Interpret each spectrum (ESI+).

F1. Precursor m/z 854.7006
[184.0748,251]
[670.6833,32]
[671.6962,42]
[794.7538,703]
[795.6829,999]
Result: Tentative composition C50H97NO7P+. This scan alone may not settle the call. Retention time: 24.3 min.

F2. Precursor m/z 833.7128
[125.0000,39]
[184.0735,999] <C5H15NO4P+>
Result: Ion C47H98N2O7P+, likely [M+H]+ of C47H97N2O7P; structure open. This scan alone may not settle the call. Retention time: 23.8 min.

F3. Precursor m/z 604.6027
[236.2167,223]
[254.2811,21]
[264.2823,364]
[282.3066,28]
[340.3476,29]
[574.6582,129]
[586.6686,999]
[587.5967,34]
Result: Tentative composition C40H78NO2+. This scan alone may not settle the call. Some main peaks are unassigned, so the spectrum may be mixed. Retention time: 24.7 min.

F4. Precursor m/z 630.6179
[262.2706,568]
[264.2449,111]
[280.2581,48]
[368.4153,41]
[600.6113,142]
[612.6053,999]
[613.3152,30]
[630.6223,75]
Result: Tentative composition C42H80NO2+. This scan alone may not settle the call. Retention time: 24.7 min.

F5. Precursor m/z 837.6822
[146.9820,102] <C2H5NaO4P+>
[614.6238,21]
[632.6353,23]
[654.6167,999]
[778.6085,463] <C44H86NNaO6P+>
[837.6826,38] <precursor>
Result: Probably SM 42:1;O2, C47H95N2O6P, as [M+Na]+. Retention time: 24.1 min.

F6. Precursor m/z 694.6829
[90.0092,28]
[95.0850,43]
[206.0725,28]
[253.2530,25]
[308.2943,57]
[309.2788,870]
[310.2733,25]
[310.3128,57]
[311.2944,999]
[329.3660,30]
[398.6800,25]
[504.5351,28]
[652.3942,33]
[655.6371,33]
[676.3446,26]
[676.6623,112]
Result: Candidate ion formulas, none certain: C43H88N3O3+ 0.46. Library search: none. Retention time: 25.0 min.

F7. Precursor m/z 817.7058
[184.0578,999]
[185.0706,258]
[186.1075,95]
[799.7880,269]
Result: Tentative composition C47H96N2O6P+. What was isolated is the M+2 isotope of that ion. Retention time: 24.4 min.

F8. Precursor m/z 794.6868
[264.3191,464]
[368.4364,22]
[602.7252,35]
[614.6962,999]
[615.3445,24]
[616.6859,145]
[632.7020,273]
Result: The ion is C48H92NO7+. This scan alone may not settle the call. Retention time: 24.5 min.

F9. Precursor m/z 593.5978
[309.3271,227] <C20H41N2+>
[310.3111,999] <C20H40NO+>
[327.3375,332] <C20H43N2O+>
Result: [M+H]+ of C38H76N2O2; probably CCCCCCCCCCCCCCCCCC(=O)NCCNC(=O)CCCCCCCCCCCCCCCCC or a near isomer. Retention time: 24.0 min.
Possible structures for C38H76N2O2 [M+H]+ (probability): CCCCCCCCCCCCCCCCCC(=O)NCCNC(=O)CCCCCCCCCCCCCCCCC, p=75%; something else, p=25%

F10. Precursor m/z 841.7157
[184.0390,999] <C11H6NO2+>
[717.7309,36]
[781.7843,87]
[782.7064,119]
[812.3987,33]
[823.8125,296]
Result: Probably SM 44:2;O2, C49H97N2O6P, as [M+H]+. This scan alone may not settle the call. Retention time: 24.2 min.

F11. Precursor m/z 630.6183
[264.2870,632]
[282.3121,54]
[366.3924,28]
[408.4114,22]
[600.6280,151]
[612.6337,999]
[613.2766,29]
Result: The ion is C42H80NO2+. This scan alone may not settle the call. Some main peaks are unassigned, so the spectrum may be mixed. Retention time: 24.5 min.

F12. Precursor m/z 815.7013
[184.0761,999] <C12H10NO+>
[674.7776,57]
[755.6310,24]
[797.7546,277]
Result: Ion C47H96N2O6P+, likely [M+H]+ of C47H95N2O6P; structure open. This scan alone may not settle the call. Retention time: 24.9 min.

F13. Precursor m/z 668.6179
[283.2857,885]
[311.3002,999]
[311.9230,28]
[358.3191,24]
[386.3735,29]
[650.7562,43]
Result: Tentative composition C41H82NO5+. This scan alone may not settle the call. Retention time: 23.9 min.

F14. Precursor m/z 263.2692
[104.9922,28]
[132.1385,999] <C7H18NO+>
Result: Tentative composition C14H35N2O2+. Retention time: 24.9 min.

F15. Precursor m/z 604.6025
[236.2791,57]
[264.2899,720]
[264.9103,22]
[282.2722,58]
[340.3609,43]
[574.5802,154]
[586.5905,999] <C40H76NO+>
[587.3100,24]
Result: Probably Cer 40:1;O2, C40H79NO3, as [M+H-H2O]+. This scan alone may not settle the call. Retention time: 24.6 min.

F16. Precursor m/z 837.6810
[146.9820,103] <C2H5NaO4P+>
[614.6247,25]
[632.6354,21]
[654.6168,999]
[778.6087,431] <C44H86NNaO6P+>
[837.6832,33] <precursor>
Result: Probably SM 42:1;O2, C47H95N2O6P, as [M+Na]+. Retention time: 24.3 min.

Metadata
Organism: Homo sapiens
Mass spectrometer: LTQ Velos ETD
Material: blood plasma
Method: LC-MS/MS lipidomics positive mode
Clinical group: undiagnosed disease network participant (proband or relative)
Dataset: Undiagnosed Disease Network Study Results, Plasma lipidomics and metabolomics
